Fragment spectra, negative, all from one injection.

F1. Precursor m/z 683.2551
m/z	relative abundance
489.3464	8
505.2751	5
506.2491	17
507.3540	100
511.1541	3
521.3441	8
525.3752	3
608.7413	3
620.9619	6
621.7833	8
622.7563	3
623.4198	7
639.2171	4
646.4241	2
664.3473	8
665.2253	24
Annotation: Best ion formula, uncertain: C32H43O16-. This ion alone may not settle the call. Much of the strong signal is not assigned to this ion. It comes off at 2520 s. Energy setting: 35.

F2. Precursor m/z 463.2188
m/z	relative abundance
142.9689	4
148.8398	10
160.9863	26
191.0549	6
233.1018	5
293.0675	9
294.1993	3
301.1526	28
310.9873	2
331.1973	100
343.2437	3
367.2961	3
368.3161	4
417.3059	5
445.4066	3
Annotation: Best ion formula, uncertain: C21H35O11-. This scan alone may not settle the call. It comes off at 2484 s. Energy setting: 35.

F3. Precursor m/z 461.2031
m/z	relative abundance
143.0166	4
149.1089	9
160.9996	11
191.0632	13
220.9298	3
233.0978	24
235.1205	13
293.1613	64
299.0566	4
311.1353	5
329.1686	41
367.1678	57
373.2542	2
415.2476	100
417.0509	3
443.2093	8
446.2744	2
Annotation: Best ion formula, uncertain: C21H33O11-. This ion alone may not settle the call. Much of the strong signal is not assigned to this ion. It comes off at 2489 s. Energy setting: 35.

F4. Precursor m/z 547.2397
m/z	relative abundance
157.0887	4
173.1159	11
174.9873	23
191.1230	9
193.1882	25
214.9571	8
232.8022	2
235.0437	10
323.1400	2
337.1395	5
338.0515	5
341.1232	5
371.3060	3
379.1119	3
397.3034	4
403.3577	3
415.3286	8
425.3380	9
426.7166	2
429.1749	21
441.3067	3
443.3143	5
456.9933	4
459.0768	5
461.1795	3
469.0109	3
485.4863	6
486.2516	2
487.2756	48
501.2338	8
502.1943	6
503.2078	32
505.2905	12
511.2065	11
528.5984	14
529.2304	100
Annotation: Best ion formula, uncertain: C25H39O13-. It comes off at 2487 s. Energy setting: 35.

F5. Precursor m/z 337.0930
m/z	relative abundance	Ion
163.1124	5
191.0349	100	C10H7O4-
Annotation: Best ion formula, uncertain: C16H17O8-. Confidence 0.79. It comes off at 2515 s. Energy setting: 35.

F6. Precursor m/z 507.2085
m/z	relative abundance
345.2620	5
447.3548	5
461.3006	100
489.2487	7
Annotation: Best ion formula, uncertain: C22H35O13-. This scan alone may not settle the call. Much of the strong signal is not assigned to this ion. It comes off at 2484 s. Energy setting: 35.

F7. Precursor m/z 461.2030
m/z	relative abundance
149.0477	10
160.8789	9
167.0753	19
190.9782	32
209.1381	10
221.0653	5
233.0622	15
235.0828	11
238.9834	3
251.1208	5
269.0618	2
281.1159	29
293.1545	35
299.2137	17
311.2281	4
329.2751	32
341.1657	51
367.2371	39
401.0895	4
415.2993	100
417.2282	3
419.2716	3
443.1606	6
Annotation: Best ion formula, uncertain: C21H33O11-. This scan alone may not settle the call. Much of the strong signal is not assigned to this ion. It comes off at 2457 s. Energy setting: 35.

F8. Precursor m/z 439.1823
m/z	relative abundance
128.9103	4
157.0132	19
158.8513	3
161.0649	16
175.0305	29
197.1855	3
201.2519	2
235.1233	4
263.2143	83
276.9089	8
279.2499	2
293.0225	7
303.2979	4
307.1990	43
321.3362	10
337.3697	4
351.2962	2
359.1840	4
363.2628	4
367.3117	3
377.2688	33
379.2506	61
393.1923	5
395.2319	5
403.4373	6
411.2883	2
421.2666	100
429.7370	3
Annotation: Best ion formula, uncertain: C18H31O12-. This scan alone may not settle the call. Much of the strong signal is not assigned to this ion. It comes off at 2508 s. Energy setting: 35.

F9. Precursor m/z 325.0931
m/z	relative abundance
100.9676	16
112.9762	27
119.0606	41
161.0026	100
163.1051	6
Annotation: Best ion formula, uncertain: C15H17O8-. This scan alone may not settle the call. Much of the strong signal is not assigned to this ion. It comes off at 2501 s. Energy setting: 35.

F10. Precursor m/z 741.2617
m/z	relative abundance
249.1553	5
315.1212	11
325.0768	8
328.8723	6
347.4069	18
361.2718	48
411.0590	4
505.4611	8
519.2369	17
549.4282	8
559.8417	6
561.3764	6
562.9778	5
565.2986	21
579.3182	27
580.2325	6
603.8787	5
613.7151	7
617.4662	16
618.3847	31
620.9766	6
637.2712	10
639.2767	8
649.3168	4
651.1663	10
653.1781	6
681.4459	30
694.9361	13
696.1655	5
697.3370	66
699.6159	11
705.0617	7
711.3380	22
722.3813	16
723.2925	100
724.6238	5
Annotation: Best ion formula, uncertain: C34H45O18-. Much of the strong signal is not assigned to this ion. It comes off at 2505 s. Energy setting: 35.

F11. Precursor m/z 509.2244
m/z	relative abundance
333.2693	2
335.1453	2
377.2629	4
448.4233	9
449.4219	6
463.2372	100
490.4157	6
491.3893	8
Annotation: Best ion formula, uncertain: C22H37O13-. This scan alone may not settle the call. Much of the strong signal is not assigned to this ion. It comes off at 2465 s. Energy setting: 35.

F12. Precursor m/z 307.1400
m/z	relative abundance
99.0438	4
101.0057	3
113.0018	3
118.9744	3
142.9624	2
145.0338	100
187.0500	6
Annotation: Best ion formula, uncertain: C13H23O8-. This scan alone may not settle the call. Much of the strong signal is not assigned to this ion. It comes off at 2511 s. Energy setting: 35.

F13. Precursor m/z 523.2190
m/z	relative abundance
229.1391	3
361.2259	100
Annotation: Best ion formula, uncertain: C26H35O11-. This scan alone may not settle the call. It comes off at 2521 s. Energy setting: 35.

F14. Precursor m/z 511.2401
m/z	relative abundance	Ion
285.0703	3
329.2846	2
330.3199	2
331.2243	2
348.3464	7
379.2084	7
449.1323	7
465.2341	100	C21H37O11- (loss of CH2O2)
467.0792	19
475.5500	2
492.3343	23
493.3150	26
Annotation: Best ion formula, uncertain: C22H39O13-. This scan alone may not settle the call. Confidence 0.86. It comes off at 2524 s. Energy setting: 35.

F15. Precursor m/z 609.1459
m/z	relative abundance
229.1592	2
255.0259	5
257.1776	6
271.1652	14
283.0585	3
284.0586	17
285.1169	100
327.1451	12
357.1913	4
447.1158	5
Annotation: Ion formula C27H29O16-; adduct and structure open. This scan alone may not settle the call. It comes off at 2528 s. Energy setting: 35.

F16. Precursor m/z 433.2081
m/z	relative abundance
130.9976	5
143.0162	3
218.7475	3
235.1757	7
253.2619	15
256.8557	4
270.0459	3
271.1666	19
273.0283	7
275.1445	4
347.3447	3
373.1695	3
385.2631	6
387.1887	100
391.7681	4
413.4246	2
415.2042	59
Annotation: Ion formula C20H33O10-; adduct and structure open. This scan alone may not settle the call. Much of the strong signal is not assigned to this ion. It comes off at 2452 s. Energy setting: 35.

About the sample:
Listed for the study as a whole: Petroselinum crispum, blank sample
Acquired on: LTQ-FT (Thermo Fisher Scientific)
Sample: treatment: greenhouse grown, 34S labeled; tissue: shoot; cultivar: Paramount
Title: LC-MS analysis of parsley
